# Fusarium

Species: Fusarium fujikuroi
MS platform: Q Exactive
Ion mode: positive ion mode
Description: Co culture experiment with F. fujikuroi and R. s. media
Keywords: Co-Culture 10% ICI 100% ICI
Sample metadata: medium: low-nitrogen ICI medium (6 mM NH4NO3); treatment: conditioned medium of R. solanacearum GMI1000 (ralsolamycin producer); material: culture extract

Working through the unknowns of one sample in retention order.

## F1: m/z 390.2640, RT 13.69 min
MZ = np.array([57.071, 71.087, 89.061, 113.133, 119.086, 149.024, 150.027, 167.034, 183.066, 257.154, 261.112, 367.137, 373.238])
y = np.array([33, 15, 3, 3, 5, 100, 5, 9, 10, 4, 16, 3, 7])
ann = ["C4H9+", "C5H11+", "", "", "C9H11+", "C8H5O3+", "", "C8H7O4+", "C9H11O4+", "", "C15H17O4+", "", "C23H33O4+"]
Annotation: Tentative composition C23H36NO4+. Estimated probability 0.84.

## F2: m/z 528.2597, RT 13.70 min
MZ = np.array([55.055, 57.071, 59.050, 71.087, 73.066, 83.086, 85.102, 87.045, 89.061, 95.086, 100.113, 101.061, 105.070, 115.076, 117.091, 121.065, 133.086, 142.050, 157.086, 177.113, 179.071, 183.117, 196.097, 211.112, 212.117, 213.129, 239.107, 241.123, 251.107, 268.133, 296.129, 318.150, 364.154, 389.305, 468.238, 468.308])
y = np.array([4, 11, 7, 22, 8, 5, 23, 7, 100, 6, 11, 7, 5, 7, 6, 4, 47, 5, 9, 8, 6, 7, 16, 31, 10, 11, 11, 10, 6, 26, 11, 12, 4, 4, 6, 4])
ann = ["C4H7+", "C4H9+", "", "C5H11+", "C4H9O+", "C6H11+", "C6H13+", "C4H7O2+", "", "C7H11+", "C6H14N+", "C5H9O2+", "C8H9+", "C6H11O2+", "C6H13O2+", "", "", "C6H8NO3+", "C8H13O3+", "", "C10H11O3+", "C14H15+", "C10H14NO3+", "C15H15O+", "", "C15H17O+", "C16H15O2+", "C16H17O2+", "C17H15O2+", "C17H18NO2+", "C18H18NO3+", "C21H20NO2+", "C22H22NO4+", "", "C27H34NO6+", ""]
Annotation: Likely formula C29H37NO8 ([M+H]+, ion C29H38NO8+). Estimated probability 0.82.

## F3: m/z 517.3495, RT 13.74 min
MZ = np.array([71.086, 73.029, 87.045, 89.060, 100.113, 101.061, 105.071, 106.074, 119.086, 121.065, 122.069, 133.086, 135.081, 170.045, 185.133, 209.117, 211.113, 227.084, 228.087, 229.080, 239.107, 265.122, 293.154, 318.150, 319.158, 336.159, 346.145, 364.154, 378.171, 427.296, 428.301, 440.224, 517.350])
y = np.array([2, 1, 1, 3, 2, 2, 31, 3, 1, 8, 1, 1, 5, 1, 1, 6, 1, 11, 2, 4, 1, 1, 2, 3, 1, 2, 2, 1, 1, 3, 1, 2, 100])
ann = ["C5H11+", "C3H5O2+", "C4H7O2+", "", "", "C5H9O2+", "C8H9+", "", "C9H11+", "", "", "", "", "", "", "C12H17O3+", "", "", "", "", "C16H15O2+", "", "", "", "", "", "", "", "", "", "", "", "C29H50NaO6+ (precursor)"]
Annotation: [M+Na]+ of C29H50O6; probably CC(CCC(=O)OCCCCCO)C1CCC2C3C(O)CC4CC(O)CCC4(C)C3CC(O)C12C or a near isomer. Class: Steroids and steroid derivatives. Another ion of the same compound would help confirm this. Estimated probability 0.80.

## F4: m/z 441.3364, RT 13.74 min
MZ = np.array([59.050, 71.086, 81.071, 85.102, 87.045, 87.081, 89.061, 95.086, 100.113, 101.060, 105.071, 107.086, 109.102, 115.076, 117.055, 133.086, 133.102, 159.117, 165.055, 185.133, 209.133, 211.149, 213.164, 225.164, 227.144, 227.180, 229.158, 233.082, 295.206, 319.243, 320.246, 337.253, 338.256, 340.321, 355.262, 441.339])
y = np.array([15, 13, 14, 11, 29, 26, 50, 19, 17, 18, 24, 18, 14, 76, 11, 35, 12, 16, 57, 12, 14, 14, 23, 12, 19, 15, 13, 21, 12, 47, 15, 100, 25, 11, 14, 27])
ann = ["C3H7O+", "C5H11+", "C6H9+", "C6H13+", "C4H7O2+", "C5H11O+", "", "C7H11+", "", "C5H9O2+", "C8H9+", "C8H11+", "C8H13+", "C6H11O2+", "C5H9O3+", "", "C10H13+", "C12H15+", "C9H9O3+", "C14H17+", "C16H17+", "C16H19+", "C16H21+", "C17H21+", "C16H19O+", "C17H23+", "C16H21O+", "", "C21H27O+", "", "", "C24H33O+", "", "", "", "C29H45O3+ (precursor)"]
Annotation: Tentative composition C29H45O3+. Estimated probability 0.87.
Chance of each structure for C29H48O5 [M+H-2H2O]+: CC(CCC(=O)OCCCCCO)C1CCC2C3CCC4CC(=O)CCC4(C)C3CC(O)C12C 0.30; other 0.70

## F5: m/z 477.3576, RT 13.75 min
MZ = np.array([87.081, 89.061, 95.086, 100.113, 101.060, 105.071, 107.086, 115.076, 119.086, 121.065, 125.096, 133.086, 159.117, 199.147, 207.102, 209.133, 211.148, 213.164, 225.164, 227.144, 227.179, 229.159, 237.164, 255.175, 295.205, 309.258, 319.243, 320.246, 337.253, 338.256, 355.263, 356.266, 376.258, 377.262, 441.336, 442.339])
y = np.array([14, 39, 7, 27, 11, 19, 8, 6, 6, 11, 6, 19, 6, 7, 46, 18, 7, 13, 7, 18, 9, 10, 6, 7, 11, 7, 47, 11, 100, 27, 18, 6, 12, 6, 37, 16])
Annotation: Likely formula C29H48O5 ([M+H]+, ion C29H49O5+).

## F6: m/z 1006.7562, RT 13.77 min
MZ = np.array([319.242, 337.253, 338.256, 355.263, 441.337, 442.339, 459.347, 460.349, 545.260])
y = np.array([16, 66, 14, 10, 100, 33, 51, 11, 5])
ann = ["C24H31+", "C24H33O+", "", "C24H35O2+", "C29H45O3+", "", "C29H47O4+", "", ""]
Annotation: [2M+NH4]+ of C29H50O6; probably CC(CCC(=O)OCCCCCO)C1CCC2C3C(O)CC4CC(O)CCC4(C)C3CC(O)C12C or a near isomer. Class: Steroids and steroid derivatives. Another ion of the same compound would help confirm this. Estimated probability 0.78.

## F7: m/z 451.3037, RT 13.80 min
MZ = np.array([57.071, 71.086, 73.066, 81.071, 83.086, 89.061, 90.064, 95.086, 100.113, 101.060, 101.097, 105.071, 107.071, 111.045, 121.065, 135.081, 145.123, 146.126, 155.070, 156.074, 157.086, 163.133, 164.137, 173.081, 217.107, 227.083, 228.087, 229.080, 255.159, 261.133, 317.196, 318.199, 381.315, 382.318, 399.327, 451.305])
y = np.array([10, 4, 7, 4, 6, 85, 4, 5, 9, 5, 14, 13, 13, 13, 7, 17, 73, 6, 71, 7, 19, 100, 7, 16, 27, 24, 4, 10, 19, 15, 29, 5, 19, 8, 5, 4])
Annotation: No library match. Candidate ion formulas, none certain: C26H43O6+ (score 0.42, explains 85%). Low-mass fragments fit 163.133 C8H19O3+, 111.045 C6H7O2+, 107.071 C4H11O3+, 105.071 C8H9+, 101.097 C6H13O+, 101.060 C5H9O2+, 100.113 C6H14N+, 89.061 C4H9O2+, 83.086 C6H11+, 73.066 C4H9O+, 57.071 C4H9+.

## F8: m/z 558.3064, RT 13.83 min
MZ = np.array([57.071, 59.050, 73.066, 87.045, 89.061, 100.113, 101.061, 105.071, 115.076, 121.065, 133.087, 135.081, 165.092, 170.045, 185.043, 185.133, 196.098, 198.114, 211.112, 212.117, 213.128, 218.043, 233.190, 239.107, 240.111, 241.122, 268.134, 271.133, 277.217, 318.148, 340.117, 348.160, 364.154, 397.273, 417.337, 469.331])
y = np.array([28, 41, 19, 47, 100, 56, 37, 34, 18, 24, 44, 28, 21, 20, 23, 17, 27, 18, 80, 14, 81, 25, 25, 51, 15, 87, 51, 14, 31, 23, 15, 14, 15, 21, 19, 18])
ann = ["", "C3H7O+", "C4H9O+", "C4H7O2+", "", "C6H14N+", "C5H9O2+", "C8H9+", "C6H11O2+", "", "", "", "C10H13O2+", "C7H8NO4+", "", "C14H17+", "C10H14NO3+", "C10H16NO3+", "C15H15O+", "", "C15H17O+", "C8H10O7+•", "C16H25O+", "C16H15O2+", "", "C16H17O2+", "C17H18NO2+", "C17H19O3+", "C18H29O2+", "C18H22O5+•", "C16H20O8+•", "C19H24O6+•", "C19H24O7+•", "", "", ""]
Annotation: Tentative composition C31H44NO8+. Estimated probability 0.61.

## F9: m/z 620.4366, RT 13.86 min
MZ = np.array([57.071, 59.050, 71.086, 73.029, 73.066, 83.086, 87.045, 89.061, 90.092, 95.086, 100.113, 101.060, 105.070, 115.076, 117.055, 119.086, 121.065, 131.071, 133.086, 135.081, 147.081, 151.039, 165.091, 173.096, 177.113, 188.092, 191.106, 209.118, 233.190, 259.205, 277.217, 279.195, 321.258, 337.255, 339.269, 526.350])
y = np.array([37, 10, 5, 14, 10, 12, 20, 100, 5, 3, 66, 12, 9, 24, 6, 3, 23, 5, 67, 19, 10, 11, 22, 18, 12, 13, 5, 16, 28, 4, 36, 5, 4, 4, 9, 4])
ann = ["C4H9+", "C3H7O+", "C5H11+", "C3H5O2+", "C4H9O+", "C6H11+", "C4H7O2+", "C4H9O2+", "", "", "", "C5H9O2+", "C8H9+", "C6H11O2+", "C5H9O3+", "", "", "C6H11O3+", "C6H13O3+", "", "C10H11O+", "C8H7O3+", "C10H13O2+", "C12H13O+", "C8H17O4+", "C8H14NO4+", "", "C12H17O3+", "C16H25O+", "", "C18H29O2+", "C17H27O3+", "", "", "C24H35O+", ""]
Annotation: Tentative composition C32H62NO10+. Estimated probability 0.89.

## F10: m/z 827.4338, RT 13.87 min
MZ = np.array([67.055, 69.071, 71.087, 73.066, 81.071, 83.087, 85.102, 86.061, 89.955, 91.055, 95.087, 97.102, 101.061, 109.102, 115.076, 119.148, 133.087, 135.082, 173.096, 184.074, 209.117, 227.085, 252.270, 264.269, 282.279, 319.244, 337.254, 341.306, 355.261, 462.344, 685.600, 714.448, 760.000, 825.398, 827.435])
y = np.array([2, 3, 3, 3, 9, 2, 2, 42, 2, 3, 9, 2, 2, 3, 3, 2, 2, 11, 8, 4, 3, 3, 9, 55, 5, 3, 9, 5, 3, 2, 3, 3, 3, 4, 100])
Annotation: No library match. No confident formula. Low-mass fragments fit 109.102 C8H13+, 95.087 C7H11+, 91.055 C7H7+, 86.061 C4H8NO+, 81.071 C6H9+.

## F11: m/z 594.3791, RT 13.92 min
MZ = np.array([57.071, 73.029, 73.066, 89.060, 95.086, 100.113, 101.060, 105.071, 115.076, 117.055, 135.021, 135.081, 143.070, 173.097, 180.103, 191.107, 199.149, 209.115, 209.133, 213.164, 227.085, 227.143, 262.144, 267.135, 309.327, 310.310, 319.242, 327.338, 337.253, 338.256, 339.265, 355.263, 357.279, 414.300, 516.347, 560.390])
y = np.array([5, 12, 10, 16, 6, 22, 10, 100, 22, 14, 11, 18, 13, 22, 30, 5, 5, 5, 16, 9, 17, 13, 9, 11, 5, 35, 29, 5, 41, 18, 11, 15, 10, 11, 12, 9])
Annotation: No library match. No confident formula. Low-mass fragments fit 117.055 C5H9O3+, 115.076 C6H11O2+, 105.071 C8H9+, 101.060 C5H9O2+, 100.113 C6H14N+, 95.086 C7H11+, 89.060 C4H9O2+, 73.066 C4H9O+, 73.029 C3H5O2+.

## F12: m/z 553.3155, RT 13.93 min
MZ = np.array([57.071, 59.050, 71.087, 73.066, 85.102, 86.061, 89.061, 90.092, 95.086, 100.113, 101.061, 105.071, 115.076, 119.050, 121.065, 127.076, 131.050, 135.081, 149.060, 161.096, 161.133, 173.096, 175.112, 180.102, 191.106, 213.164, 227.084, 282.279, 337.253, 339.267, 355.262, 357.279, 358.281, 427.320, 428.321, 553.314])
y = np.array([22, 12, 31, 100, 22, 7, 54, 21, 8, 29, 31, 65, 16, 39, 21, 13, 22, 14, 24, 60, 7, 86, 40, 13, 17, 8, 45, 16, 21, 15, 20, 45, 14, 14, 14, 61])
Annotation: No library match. No confident formula. Low-mass fragments fit 161.133 C12H17+, 127.076 C7H11O2+, 105.071 C8H9+, 101.061 C5H9O2+, 100.113 C6H14N+, 95.086 C7H11+, 90.092 C4H12NO+, 89.061 C4H9O2+, 86.061 C4H8NO+, 85.102 C6H13+, 73.066 C4H9O+, 71.087 C5H11+, 59.050 C3H7O+.

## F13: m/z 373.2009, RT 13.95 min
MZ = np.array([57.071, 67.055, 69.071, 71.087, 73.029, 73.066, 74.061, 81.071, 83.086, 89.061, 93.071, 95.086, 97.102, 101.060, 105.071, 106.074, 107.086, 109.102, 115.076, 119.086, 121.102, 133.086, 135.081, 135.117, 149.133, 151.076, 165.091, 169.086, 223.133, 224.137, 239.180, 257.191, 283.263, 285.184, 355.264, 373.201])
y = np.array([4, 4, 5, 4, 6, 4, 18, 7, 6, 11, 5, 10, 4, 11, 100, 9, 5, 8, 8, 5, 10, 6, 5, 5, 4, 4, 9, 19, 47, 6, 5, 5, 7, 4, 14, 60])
ann = ["", "", "C5H9+", "C5H11+", "C3H5O2+", "", "", "C6H9+", "C6H11+", "", "C7H9+", "C7H11+", "C7H13+", "C5H9O2+", "C8H9+", "", "C8H11+", "C8H13+", "C6H11O2+", "C9H11+", "C9H13+", "", "", "C10H15+", "", "C9H11O2+", "C10H13O2+", "C9H13O3+", "C13H19O3+", "", "C18H23+", "C18H25O+", "", "", "", "C22H29O5+ (precursor)"]
Annotation: Likely formula C22H28O5 ([M+H]+, ion C22H29O5+). Estimated probability 0.85.

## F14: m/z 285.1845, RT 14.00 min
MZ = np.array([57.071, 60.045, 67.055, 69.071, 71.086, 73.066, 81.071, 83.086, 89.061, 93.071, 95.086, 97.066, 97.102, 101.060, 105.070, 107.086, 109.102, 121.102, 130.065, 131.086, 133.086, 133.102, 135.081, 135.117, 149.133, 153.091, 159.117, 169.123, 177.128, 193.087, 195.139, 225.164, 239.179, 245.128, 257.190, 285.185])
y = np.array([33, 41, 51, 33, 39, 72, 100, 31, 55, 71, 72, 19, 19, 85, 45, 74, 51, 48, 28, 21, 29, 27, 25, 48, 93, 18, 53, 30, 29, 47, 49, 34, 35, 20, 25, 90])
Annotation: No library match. No confident formula. Mass differences fit CO to 257.190, CH2O2 to 239.179, C2H4O2 to 225.164. Low-mass fragments fit 159.117 C12H15+, 149.133 C11H17+, 135.117 C10H15+, 133.102 C10H13+, 131.086 C10H11+, 121.102 C9H13+, 109.102 C8H13+, 107.086 C8H11+, 105.070 C8H9+, 101.060 C5H9O2+, 97.102 C7H13+, 97.066 C6H9O+, 95.086 C7H11+, 93.071 C7H9+, 89.061 C4H9O2+, 83.086 C6H11+, 81.071 C6H9+, 73.066 C4H9O+, 71.086 C5H11+, 69.071 C5H9+, 57.071 C4H9+.

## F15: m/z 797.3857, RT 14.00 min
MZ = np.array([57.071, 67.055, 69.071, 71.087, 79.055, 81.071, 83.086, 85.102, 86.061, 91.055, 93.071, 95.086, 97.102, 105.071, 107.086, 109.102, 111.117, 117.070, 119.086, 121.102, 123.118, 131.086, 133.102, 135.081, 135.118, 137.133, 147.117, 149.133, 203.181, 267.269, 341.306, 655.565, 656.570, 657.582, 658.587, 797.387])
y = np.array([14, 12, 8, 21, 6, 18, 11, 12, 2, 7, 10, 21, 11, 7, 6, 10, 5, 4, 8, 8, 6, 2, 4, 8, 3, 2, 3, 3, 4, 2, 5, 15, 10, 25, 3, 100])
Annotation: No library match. No confident formula. Low-mass fragments fit 149.133 C11H17+, 147.117 C11H15+, 137.133 C10H17+, 135.118 C10H15+, 133.102 C10H13+, 131.086 C10H11+, 123.118 C9H15+, 121.102 C9H13+, 119.086 C9H11+, 117.070 C9H9+, 111.117 C8H15+, 109.102 C8H13+, 107.086 C8H11+, 105.071 C8H9+, 97.102 C7H13+, 95.086 C7H11+, 93.071 C7H9+, 91.055 C7H7+, 86.061 C4H8NO+, 85.102 C6H13+, 83.086 C6H11+, 81.071 C6H9+, 79.055 C6H7+, 71.087 C5H11+, 69.071 C5H9+, 67.055 C5H7+.

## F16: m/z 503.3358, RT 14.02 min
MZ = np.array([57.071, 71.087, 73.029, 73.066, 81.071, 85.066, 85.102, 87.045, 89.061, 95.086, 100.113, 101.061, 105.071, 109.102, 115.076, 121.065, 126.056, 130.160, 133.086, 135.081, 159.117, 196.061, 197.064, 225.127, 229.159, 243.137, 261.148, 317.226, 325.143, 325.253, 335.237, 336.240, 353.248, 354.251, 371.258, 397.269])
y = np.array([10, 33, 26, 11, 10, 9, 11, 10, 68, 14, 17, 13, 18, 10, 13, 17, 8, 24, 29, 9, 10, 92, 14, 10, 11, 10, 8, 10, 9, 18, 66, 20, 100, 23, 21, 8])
ann = ["C4H9+", "C5H11+", "C3H5O2+", "C4H9O+", "C6H9+", "C5H9O+", "C6H13+", "C4H7O2+", "", "C7H11+", "", "C5H9O2+", "C8H9+", "C8H13+", "C6H11O2+", "", "", "", "", "", "C12H15+", "", "", "C16H17O+", "C16H21O+", "", "C16H21O3+", "", "", "C23H33O+", "", "", "C24H33O2+", "", "C24H35O3+", ""]
Annotation: Tentative composition C30H47O6+. Estimated probability 0.65.
